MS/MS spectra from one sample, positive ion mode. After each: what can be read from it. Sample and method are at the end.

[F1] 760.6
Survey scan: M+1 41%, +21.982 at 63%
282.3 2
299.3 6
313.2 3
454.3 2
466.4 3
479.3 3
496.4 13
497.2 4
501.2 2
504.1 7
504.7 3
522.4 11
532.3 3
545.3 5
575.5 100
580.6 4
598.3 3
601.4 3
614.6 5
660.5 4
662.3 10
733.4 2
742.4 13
Best ion formula, uncertain: C42H83NO8P+. It comes off at 2192 s. Energy setting: 35.

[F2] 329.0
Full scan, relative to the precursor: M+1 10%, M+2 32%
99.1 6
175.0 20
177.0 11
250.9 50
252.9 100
Likely inorganic or metal-containing ion. (p = 0.65). It comes off at 2182 s. Energy setting: 35.

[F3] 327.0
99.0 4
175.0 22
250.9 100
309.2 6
Likely inorganic or metal-containing ion. This scan alone may not settle the call. (p = 0.78). It comes off at 2188 s. Energy setting: 35.

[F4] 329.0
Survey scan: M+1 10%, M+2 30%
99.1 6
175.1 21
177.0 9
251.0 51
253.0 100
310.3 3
Likely inorganic or metal-containing ion. This scan alone may not settle the call. (p = 0.78). It comes off at 2186 s. Energy setting: 35.

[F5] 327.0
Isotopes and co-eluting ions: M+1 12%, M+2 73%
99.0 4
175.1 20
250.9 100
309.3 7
Likely inorganic or metal-containing ion. This scan alone may not settle the call. (p = 0.78). It comes off at 2191 s. Energy setting: 35.

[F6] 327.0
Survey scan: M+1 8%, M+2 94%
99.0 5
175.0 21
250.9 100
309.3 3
Likely inorganic or metal-containing ion. This scan alone may not settle the call. (p = 0.78). It comes off at 2182 s. Energy setting: 35.

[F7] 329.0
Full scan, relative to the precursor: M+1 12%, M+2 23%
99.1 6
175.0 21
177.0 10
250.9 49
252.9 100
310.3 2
Likely inorganic or metal-containing ion. (p = 0.80). It comes off at 2184 s. Energy setting: 35.

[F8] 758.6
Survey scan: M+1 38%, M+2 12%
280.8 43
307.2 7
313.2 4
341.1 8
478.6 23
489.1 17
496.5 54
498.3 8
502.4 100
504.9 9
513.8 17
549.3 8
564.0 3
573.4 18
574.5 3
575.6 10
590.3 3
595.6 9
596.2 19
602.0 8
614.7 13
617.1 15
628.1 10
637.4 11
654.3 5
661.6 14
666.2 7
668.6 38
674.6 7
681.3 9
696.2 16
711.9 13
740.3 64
Best ion formula, uncertain: C42H81NO8P+. This scan alone may not settle the call. It comes off at 2183 s. Energy setting: 35.

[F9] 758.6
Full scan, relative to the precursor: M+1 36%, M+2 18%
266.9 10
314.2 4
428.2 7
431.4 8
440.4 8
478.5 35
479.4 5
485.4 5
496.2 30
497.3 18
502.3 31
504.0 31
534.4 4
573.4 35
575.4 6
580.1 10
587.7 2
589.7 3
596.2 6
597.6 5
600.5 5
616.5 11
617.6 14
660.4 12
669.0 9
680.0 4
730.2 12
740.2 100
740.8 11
Best ion formula, uncertain: C42H81NO8P+. This scan alone may not settle the call. It comes off at 2186 s. Energy setting: 35.

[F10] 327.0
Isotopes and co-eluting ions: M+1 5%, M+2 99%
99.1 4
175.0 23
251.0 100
Likely inorganic or metal-containing ion. This scan alone may not settle the call. (p = 0.78). It comes off at 2184 s. Energy setting: 35.

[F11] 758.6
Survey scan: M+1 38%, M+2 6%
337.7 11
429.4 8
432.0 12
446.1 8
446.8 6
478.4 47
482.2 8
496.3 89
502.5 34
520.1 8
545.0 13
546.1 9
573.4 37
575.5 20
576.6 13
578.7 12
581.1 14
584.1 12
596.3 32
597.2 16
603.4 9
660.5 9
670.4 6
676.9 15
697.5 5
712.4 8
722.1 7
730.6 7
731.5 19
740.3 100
Best ion formula, uncertain: C42H81NO8P+. This scan alone may not settle the call. It comes off at 2181 s. Energy setting: 35.

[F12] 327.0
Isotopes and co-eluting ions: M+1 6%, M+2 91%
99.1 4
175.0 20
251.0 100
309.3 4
Likely inorganic or metal-containing ion. This scan alone may not settle the call. (p = 0.78). It comes off at 2186 s. Energy setting: 35.

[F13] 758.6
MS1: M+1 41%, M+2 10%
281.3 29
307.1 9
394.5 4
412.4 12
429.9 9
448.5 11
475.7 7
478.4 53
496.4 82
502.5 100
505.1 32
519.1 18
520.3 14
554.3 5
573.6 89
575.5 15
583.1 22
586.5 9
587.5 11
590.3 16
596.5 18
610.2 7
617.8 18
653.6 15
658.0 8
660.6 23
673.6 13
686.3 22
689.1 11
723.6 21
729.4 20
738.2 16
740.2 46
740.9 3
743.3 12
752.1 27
Best ion formula, uncertain: C42H81NO8P+. This scan alone may not settle the call. (p = 0.71). It comes off at 2188 s. Energy setting: 35.

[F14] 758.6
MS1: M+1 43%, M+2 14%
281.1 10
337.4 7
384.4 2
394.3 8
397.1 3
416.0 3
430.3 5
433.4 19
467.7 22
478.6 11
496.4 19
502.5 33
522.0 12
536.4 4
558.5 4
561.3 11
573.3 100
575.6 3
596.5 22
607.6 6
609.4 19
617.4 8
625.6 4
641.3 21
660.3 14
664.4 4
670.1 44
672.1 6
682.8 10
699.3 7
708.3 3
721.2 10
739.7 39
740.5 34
Best ion formula, uncertain: C42H81NO8P+. This scan alone may not settle the call. It comes off at 2185 s. Energy setting: 35.

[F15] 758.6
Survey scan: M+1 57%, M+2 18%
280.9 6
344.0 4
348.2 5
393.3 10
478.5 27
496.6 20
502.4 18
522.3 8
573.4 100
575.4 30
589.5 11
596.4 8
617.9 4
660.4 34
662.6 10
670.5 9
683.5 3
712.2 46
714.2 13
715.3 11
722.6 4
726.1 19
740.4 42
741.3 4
Best ion formula, uncertain: C42H81NO8P+. This scan alone may not settle the call. (p = 0.71). It comes off at 2190 s. Energy setting: 35.

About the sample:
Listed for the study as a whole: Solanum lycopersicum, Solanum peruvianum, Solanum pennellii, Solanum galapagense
MS platform: LTQ-FT (Thermo Fisher Scientific)
Sample: tissue: fruit; cultivar: Micro-Tom; organism: Solanum lycopersicum
Dataset: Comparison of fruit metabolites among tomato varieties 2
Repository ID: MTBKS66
